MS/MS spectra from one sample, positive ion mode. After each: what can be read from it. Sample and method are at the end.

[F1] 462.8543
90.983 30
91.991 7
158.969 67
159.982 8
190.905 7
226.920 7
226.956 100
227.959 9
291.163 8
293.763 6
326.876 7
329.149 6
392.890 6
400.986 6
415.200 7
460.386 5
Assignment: Reads as inorganic or metal-containing ion. (p = 0.80). Eluted at 573 s.

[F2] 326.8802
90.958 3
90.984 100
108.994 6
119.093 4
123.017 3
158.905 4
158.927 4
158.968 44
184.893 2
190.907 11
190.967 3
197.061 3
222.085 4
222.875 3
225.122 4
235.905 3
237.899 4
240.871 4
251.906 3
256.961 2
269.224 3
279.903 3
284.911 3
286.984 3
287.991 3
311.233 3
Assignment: Reads as inorganic or metal-containing ion. A better scan would help confirm this. (p = 0.52). Eluted at 576 s.

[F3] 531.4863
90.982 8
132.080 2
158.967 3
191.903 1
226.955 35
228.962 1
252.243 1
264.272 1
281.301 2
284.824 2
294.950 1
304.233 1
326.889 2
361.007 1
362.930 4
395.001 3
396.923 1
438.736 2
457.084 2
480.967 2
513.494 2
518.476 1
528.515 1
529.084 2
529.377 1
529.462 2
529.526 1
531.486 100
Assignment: Ion formula C32H64N2NaO2+; adduct and structure open. Another ion of the same compound would help confirm this. Eluted at 575 s.

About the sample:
Species: Homo sapiens
Mass spectrometer: impact
Sample metadata: time: day 6; material: feces; extract: ethanol-water (9:1); clinical group: healthy; method: C18 reverse phase, ESI positive, Maxis Impact HD
Study: Malawi Legume Study
Accession: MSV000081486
